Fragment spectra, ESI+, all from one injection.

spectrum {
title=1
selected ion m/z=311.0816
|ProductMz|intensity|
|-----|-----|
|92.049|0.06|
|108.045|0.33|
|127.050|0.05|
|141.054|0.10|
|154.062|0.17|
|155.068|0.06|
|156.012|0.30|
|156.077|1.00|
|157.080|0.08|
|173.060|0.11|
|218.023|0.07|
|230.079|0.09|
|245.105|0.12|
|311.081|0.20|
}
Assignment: [M+H]+ of C12H14N4O4S, probably Sulfadimethoxine, COc1cc(NS(=O)(=O)c2ccc(N)cc2)nc(OC)n1. Class: Benzene and substituted derivatives. Confidence 0.78. Elutes at 260 s.
Chance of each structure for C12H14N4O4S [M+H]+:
Sulfadimethoxine, COc1cc(NS(=O)(=O)c2ccc(N)cc2)nc(OC)n1: 78%
sulphamoprine, COc1cc(OC)nc(NS(=O)(=O)c2ccc(N)cc2)n1: 9%
Sulfadoxine, COc1ncnc(NS(=O)(=O)c2ccc(N)cc2)c1OC: 5%
other: 8%
Assigned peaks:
311.081 C12H15N4O4S+ (precursor)
245.105 C12H13N4O2+ (H2O2S lost)
218.023 C6H8N3O4S+ (C6H7N lost)
156.077 C6H10N3O2+ (C6H5NO2S lost)
156.012 C6H6NO2S+ (C6H9N3O2 lost)
141.054 C7H9O3+ (C5H6N4OS lost)
127.050 C5H7N2O2+ (C7H8N2O2S lost)
108.045 C6H6NO+
92.049 C6H6N+

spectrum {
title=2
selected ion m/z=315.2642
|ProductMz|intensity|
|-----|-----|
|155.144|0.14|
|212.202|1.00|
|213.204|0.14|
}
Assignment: [M+H]+ of C17H34N2O3; best candidate, uncertain: 2-[3-(decanoylamino)propyl-dimethylazaniumyl]acetate, CCCCCCCCCC(=O)NCCC[N+](C)(C)CC(=O)[O-]. Confidence 0.54. Elutes at 305 s.
Chance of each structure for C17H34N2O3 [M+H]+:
2-[3-(decanoylamino)propyl-dimethylazaniumyl]acetate, CCCCCCCCCC(=O)NCCC[N+](C)(C)CC(=O)[O-]: 54%
other: 46%
Assigned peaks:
212.202 C13H26NO+ (C4H9NO2 lost)
155.144 C10H19O+ (C7H16N2O2 lost)

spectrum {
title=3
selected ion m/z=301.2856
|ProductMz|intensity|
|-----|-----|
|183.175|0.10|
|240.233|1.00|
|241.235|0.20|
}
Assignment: Likely lauramidopropyl dimethylamine oxide, CCCCCCCCCCCC(=O)NCCC[N+](C)(C)[O-] or a close isomer (C17H36N2O2, [M+H]+). Class: Fatty Acyls. Confidence 0.76. Elutes at 358 s.
Chance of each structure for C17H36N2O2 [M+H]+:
lauramidopropyl dimethylamine oxide, CCCCCCCCCCCC(=O)NCCC[N+](C)(C)[O-]: 76%
other: 24%
Assigned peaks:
240.233 C15H30NO+ (C2H7NO lost)
183.175 C12H23O+ (C5H14N2O lost)

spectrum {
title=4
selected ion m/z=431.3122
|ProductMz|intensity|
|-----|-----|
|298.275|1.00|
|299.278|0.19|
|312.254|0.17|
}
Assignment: Tentatively CCCCCCCCCCCCCC(=O)N(CCO)CCN(CC(=O)O)CC(=O)O or a related isomer (C22H42N2O6, [M+H]+). Class: Carboxylic acids and derivatives. Confidence 0.68. Elutes at 389 s.
Chance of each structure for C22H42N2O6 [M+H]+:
CCCCCCCCCCCCCC(=O)N(CCO)CCN(CC(=O)O)CC(=O)O: 68%
other: 32%
Assigned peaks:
312.254 C18H34NO3+ (C4H9NO3 lost)
298.275 C18H36NO2+ (C4H7NO4 lost)

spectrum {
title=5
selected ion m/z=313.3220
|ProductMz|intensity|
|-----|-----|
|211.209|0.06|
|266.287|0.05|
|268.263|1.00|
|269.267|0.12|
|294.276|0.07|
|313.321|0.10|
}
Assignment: Likely N-[3-(dimethylamino)propyl]tetradecanamide, CCCCCCCCCCCCCC(=O)NCCCN(C)C or a close isomer (C19H40N2O, [M+H]+). Class: Fatty Acyls. Confidence 0.81. Elutes at 403 s.
Chance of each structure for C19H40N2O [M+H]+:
N-[3-(dimethylamino)propyl]tetradecanamide, CCCCCCCCCCCCCC(=O)NCCCN(C)C: 81%
other: 19%
Assigned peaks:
313.321 C19H41N2O+ (precursor)
268.263 C17H34NO+ (C2H7N lost)
266.287 C18H36N+ (CH5NO lost)

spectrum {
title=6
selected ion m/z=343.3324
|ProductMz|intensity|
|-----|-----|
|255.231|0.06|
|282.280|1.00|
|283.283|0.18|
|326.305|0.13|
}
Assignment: C20H43N2O2+; most likely C20H42N2O2 as [M+H]+. No structure assigned. Confidence 0.99. Elutes at 429 s.
Chance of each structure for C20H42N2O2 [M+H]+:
N-[2-(2-hydroxyethylamino)ethyl]hexadecanamide, CCCCCCCCCCCCCCCC(=O)NCCNCCO: 30%
CCCCCCCCCCCCCCCC(=O)N(CCN)CCO (in silico): 9%
other: 61%
Assigned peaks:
326.305 C20H40NO2+ (NH3 lost)
282.280 C18H36NO+ (C2H7NO lost)
255.231 C16H31O2+ (C4H12N2 lost)

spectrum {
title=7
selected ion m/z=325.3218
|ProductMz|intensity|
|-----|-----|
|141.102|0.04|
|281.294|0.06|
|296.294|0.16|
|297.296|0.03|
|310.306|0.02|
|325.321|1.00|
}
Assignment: C20H41N2O+; most likely C20H40N2O as [M+H]+. No structure assigned. Confidence 0.83. Elutes at 440 s.
Chance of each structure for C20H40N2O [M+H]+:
2-(2-pentadecyl-4,5-dihydroimidazol-1-yl)ethanol, CCCCCCCCCCCCCCCC1=NCCN1CCO: 35%
other: 65%
Assigned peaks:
325.321 C20H41N2O+ (precursor)
296.294 C19H38NO+ (CH3N lost)
281.294 C18H37N2+ (C2H4O lost)
141.102 C7H13N2O+ (C13H28 lost)

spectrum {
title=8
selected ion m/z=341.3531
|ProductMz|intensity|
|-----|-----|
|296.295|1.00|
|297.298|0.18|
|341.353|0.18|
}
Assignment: C21H45N2O+; most likely C21H44N2O as [M+H]+. No structure assigned. Class: Fatty Acyls. Confidence 0.99. Elutes at 443 s.
Chance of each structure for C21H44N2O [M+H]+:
N-[3-(dimethylamino)propyl]hexadecanamide, CCCCCCCCCCCCCCCC(=O)NCCCN(C)C: 42%
N-[2-(dimethylamino)ethyl]-N-methylhexadecanamide, CCCCCCCCCCCCCCCC(=O)N(C)CCN(C)C: 5%
N-[2-(dimethylamino)ethyl]heptadecanamide, CCCCCCCCCCCCCCCCC(=O)NCCN(C)C: 4%
other: 49%
Assigned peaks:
341.353 C21H45N2O+ (precursor)
296.295 C19H38NO+ (C2H7N lost)

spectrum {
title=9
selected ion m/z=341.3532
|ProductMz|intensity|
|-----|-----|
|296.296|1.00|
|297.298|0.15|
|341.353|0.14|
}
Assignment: Tentatively N-[3-(dimethylamino)propyl]hexadecanamide, CCCCCCCCCCCCCCCC(=O)NCCCN(C)C or a related isomer (C21H44N2O, [M+H]+). Class: Fatty Acyls. Confidence 0.67. Elutes at 444 s.
Chance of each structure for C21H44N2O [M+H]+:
N-[3-(dimethylamino)propyl]hexadecanamide, CCCCCCCCCCCCCCCC(=O)NCCCN(C)C: 67%
other: 33%
Assigned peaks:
341.353 C21H45N2O+ (precursor)
296.296 C19H38NO+ (C2H7N lost)

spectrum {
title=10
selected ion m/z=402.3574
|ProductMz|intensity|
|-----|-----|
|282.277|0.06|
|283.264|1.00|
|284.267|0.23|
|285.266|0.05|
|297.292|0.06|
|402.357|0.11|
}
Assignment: Likely 2-hexadecanoyloxyethyl-bis(2-hydroxyethyl)-methylazanium, CCCCCCCCCCCCCCCC(=O)OCC[N+](C)(CCO)CCO or a close isomer (C23H48NO4, [M]+). Confidence 0.70. Elutes at 463 s.
Chance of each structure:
2-hexadecanoyloxyethyl-bis(2-hydroxyethyl)-methylazanium, CCCCCCCCCCCCCCCC(=O)OCC[N+](C)(CCO)CCO as [M]+: 70%
2-[2-[2-(methylamino)ethoxy]ethoxy]ethyl hexadecanoate, CCCCCCCCCCCCCCCC(=O)OCCOCCOCCNC as [M+H]+: 3%
other: 27%
Assigned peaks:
402.357 C23H48NO4+ (precursor)
283.264 C18H35O2+ (C5H13NO2 lost)
282.277 C18H36NO+ (C5H12O3 lost)

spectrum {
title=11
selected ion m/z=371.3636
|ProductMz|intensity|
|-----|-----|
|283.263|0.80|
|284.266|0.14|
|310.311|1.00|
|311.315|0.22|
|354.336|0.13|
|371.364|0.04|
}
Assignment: C22H47N2O2+; most likely C22H46N2O2 as [M+H]+. No structure assigned. Confidence 0.98. Elutes at 469 s.
Chance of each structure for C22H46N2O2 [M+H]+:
N-[2-(2-hydroxyethylamino)ethyl]octadecanamide, CCCCCCCCCCCCCCCCCC(=O)NCCNCCO: 30%
N-(2-aminoethyl)-N-(2-hydroxyethyl)octadecanamide, CCCCCCCCCCCCCCCCCC(=O)N(CCN)CCO: 3%
other: 67%
Assigned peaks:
371.364 C22H47N2O2+ (precursor)
354.336 C22H44NO2+ (NH3 lost)
310.311 C20H40NO+ (C2H7NO lost)
283.263 C18H35O2+ (C4H12N2 lost)

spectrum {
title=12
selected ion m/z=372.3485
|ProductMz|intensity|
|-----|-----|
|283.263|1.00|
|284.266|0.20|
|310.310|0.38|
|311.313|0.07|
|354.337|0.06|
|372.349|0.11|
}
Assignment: C22H46NO3+; most likely C22H45NO3 as [M+H]+. No structure assigned. Confidence 0.82. Elutes at 471 s.
Chance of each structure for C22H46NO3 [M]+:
2-hexadecanoyloxyethyl-(2-hydroxyethyl)-dimethylazanium, CCCCCCCCCCCCCCCC(=O)OCC[N+](C)(C)CCO: 11%
other: 89%
Assigned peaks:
372.349 C22H46NO3+ (precursor)
354.337 C22H44NO2+ (H2O lost)
310.310 C20H40NO+ (C2H6O2 lost)
283.263 C18H35O2+ (C4H11NO lost)

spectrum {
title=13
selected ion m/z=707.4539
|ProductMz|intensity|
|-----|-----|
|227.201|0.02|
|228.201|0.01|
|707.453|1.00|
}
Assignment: Likely CCCCCCCCCCCC(=O)OCCOCCOCCOCCOCCOCCOCCOCCOCCOCCOCCO or a close isomer (C34H68O13, [M+Na]+). Confidence 0.70. Elutes at 480 s.
Chance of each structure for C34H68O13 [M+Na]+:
CCCCCCCCCCCC(=O)OCCOCCOCCOCCOCCOCCOCCOCCOCCOCCOCCO: 70%
other: 30%
Assigned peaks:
707.453 C34H68NaO13+ (precursor)
227.201 C14H27O2+

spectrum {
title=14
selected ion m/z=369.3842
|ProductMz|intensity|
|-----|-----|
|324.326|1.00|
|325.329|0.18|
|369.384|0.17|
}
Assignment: Likely Stearamidopropyl dimethylamine, CCCCCCCCCCCCCCCCCC(=O)NCCCN(C)C or a close isomer (C23H48N2O, [M+H]+). Class: Fatty Acyls. Confidence 0.80. Elutes at 483 s.
Chance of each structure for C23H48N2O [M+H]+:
Stearamidopropyl dimethylamine, CCCCCCCCCCCCCCCCCC(=O)NCCCN(C)C: 80%
other: 20%
Assigned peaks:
369.384 C23H49N2O+ (precursor)
324.326 C21H42NO+ (C2H7N lost)

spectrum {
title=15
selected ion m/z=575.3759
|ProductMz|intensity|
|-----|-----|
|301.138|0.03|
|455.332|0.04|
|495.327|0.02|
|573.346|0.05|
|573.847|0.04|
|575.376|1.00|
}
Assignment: Ion formula C28H56NaO10+; adduct and structure open. Class: Fatty Acyls. This ion alone may not settle the call. Confidence 0.97. Elutes at 485 s.

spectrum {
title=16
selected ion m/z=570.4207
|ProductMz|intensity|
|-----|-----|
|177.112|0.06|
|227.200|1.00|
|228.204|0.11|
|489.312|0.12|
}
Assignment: Likely CCCCCCCCCCCC(=O)OCCOCCOCCOCCOCCOCCOCCOCCO or a close isomer (C28H56O10, [M+NH4]+). Class: Fatty Acyls. Confidence 0.75. Elutes at 485 s.
Chance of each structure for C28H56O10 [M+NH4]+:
CCCCCCCCCCCC(=O)OCCOCCOCCOCCOCCOCCOCCOCCO: 75%
other: 25%
Assigned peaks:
227.200 C14H27O2+
177.112 C8H17O4+

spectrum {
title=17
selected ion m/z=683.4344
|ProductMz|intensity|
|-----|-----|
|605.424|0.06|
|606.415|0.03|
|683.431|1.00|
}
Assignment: Best ion formula, uncertain: C37H63O11+. This scan alone may not settle the call. Elutes at 493 s.

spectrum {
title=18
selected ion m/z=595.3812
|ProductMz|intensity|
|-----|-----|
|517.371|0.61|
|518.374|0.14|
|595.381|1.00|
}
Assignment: Ion formula C31H56NaO9+; adduct and structure open. This ion alone may not settle the call. Elutes at 494 s.

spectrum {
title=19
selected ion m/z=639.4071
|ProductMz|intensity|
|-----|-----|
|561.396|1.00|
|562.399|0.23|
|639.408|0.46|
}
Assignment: Best ion formula, uncertain: C33H60NaO10+. This ion alone may not settle the call. Elutes at 494 s.

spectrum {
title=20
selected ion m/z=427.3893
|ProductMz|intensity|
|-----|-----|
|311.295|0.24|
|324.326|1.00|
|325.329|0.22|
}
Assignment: Tentatively carboxymethyl-dimethyl-[3-(octadecanoylamino)propyl]azanium, CCCCCCCCCCCCCCCCCC(=O)NCCC[N+](C)(C)CC(=O)[O-] or a related isomer (C25H50N2O3, [M+H]+). Confidence 0.67. Elutes at 500 s.
Chance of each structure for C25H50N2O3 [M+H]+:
carboxymethyl-dimethyl-[3-(octadecanoylamino)propyl]azanium, CCCCCCCCCCCCCCCCCC(=O)NCCC[N+](C)(C)CC(=O)[O-]: 67%
CC(C)CCCCCCCCCCCCCCC(=O)NCCC[N+](C)(C)CC(=O)[O-]: 6%
other: 27%
Assigned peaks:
324.326 C21H42NO+ (C4H9NO2 lost)
311.295 C20H39O2+ (C5H12N2O lost)

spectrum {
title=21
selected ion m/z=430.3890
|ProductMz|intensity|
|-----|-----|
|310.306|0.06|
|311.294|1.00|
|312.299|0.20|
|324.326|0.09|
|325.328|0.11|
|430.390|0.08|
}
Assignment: Tentatively bis(2-hydroxyethyl)-methyl-(2-octadecanoyloxyethyl)azanium, CCCCCCCCCCCCCCCCCC(=O)OCC[N+](C)(CCO)CCO or a related isomer (C25H52NO4, [M]+). Confidence 0.61. Elutes at 502 s.
Chance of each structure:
bis(2-hydroxyethyl)-methyl-(2-octadecanoyloxyethyl)azanium, CCCCCCCCCCCCCCCCCC(=O)OCC[N+](C)(CCO)CCO as [M]+: 61%
2-(2-prop-2-enoxyethoxy)ethyl octadecanoate, C=CCOCCOCCOC(=O)CCCCCCCCCCCCCCCCC as [M+NH4]+: 4%
2-[2-[2-(methylamino)ethoxy]ethoxy]ethyl octadecanoate, CCCCCCCCCCCCCCCCCC(=O)OCCOCCOCCNC as [M+H]+: 3%
other: 32%
Assigned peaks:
430.390 C25H52NO4+ (precursor)
324.326 C21H42NO+ (C4H10O3 lost)
311.294 C20H39O2+ (C5H13NO2 lost)

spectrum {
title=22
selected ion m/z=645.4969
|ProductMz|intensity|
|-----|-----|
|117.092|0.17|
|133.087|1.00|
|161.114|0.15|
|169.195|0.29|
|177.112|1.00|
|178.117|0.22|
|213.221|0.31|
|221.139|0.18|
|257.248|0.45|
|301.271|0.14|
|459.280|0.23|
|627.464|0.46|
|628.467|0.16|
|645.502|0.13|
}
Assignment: Fragments with one fitting formula: 169.195 C12H25+. Candidate ion formulas, none certain: C34H69N4O5S+, score 0.19; C37H65N4O5+, score 0.16. Elutes at 505 s.

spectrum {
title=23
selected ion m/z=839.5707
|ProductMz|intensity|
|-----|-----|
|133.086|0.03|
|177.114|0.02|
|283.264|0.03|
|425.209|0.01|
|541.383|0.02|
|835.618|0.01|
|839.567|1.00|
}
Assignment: Best ion formula, uncertain: C41H84NaO15+. This scan alone may not settle the call. Confidence 0.70. Elutes at 524 s.
Chance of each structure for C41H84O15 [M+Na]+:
CCCCCCCCCCCCCOCCOCCOCCOCCOCCOCCOCCOCCOCCOCCOCCOCCOCCOCCO: 29%
CC(C)CCCCCCCCCCOCCOCCOCCOCCOCCOCCOCCOCCOCCOCCOCCOCCOCCOCCO: 3%
other: 68%
Assigned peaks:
839.567 C41H84NaO15+ (precursor)
283.264 C18H35O2+
177.114 C8H17O4+

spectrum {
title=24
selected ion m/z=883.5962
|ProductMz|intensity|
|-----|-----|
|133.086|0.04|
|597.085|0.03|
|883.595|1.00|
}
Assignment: Best ion formula, uncertain: C43H88NaO16+. This ion alone may not settle the call. Confidence 0.70. Elutes at 524 s.

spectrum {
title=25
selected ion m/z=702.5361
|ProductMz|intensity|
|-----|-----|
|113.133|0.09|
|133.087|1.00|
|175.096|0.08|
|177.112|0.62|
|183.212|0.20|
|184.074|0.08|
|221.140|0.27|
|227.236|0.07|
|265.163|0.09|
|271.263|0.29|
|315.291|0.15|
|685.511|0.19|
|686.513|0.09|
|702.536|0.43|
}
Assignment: C35H76NO12+; most likely C35H72O12 as [M+NH4]+. No structure assigned. Class: Organooxygen compounds. Confidence 0.79. Elutes at 529 s.
Chance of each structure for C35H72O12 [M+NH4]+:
CCCCCCCCCCCCCOCCOCCOCCOCCOCCOCCOCCOCCOCCOCCOCCO: 32%
CC(C)CCCCCCCCCCOCCOCCOCCOCCOCCOCCOCCOCCOCCOCCOCCO: 4%
other: 64%
Assigned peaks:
702.536 C35H76NO12+ (precursor)
685.511 C35H73O12+ (NH3 lost)
315.291 C19H39O3+
271.263 C17H35O2+
265.163 C12H25O6+
227.236 C15H31O+
221.140 C10H21O5+
184.074 C12H10NO+
183.212 C13H27+
177.112 C8H17O4+
175.096 C8H15O4+
113.133 C8H17+

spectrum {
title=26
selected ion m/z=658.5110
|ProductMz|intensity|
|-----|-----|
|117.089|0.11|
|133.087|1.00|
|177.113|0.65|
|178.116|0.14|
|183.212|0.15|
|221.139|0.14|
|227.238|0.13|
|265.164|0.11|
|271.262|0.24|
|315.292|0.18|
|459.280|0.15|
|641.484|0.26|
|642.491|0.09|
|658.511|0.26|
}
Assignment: Tentatively C13-Alcohol-10-ethoxylate, CCCCCCCCCCCCCOCCOCCOCCOCCOCCOCCOCCOCCOCCOCCO or a related isomer (C33H68O11, [M+NH4]+). Class: Organooxygen compounds. Confidence 0.52. Elutes at 532 s.
Chance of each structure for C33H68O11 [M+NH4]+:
C13-Alcohol-10-ethoxylate, CCCCCCCCCCCCCOCCOCCOCCOCCOCCOCCOCCOCCOCCOCCO: 41%
CC(C)CCCCCCCCCCOCCOCCOCCOCCOCCOCCOCCOCCOCCOCCO: 4%
other: 55%
Assigned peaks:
658.511 C33H72NO11+ (precursor)
641.484 C33H69O11+ (NH3 lost)
459.280 C20H43O11+ (C13H29N lost)
271.262 C17H35O2+
265.164 C12H25O6+
227.238 C15H31O+
221.139 C10H21O5+
183.212 C13H27+
177.113 C8H17O4+
117.089 C6H13O2+

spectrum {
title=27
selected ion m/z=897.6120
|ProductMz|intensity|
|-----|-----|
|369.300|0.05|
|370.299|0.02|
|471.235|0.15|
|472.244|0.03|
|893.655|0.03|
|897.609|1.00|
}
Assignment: C44H90NaO16+; most likely C44H90O16 as [M+Na]+. No structure assigned. This ion alone may not settle the call. Confidence 0.85. Elutes at 550 s.

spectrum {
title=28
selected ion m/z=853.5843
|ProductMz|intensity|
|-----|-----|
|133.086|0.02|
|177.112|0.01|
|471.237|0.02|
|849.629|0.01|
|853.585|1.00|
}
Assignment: C42H86NaO15+; most likely C42H86O15 as [M+Na]+. No structure assigned. This ion alone may not settle the call. Confidence 0.89. Elutes at 551 s.
Assigned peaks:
853.585 C42H86NaO15+ (precursor)
177.112 C8H17O4+

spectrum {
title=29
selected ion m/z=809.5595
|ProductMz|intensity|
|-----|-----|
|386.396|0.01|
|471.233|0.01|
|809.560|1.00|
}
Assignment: Ion formula C40H82NaO14+; adduct and structure open. This ion alone may not settle the call. Elutes at 553 s.

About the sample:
Source given for the study: Homo sapiens
Instrument: maXis
Material: child mattress dust
Health: no asthma
Dataset: Mattress Dust
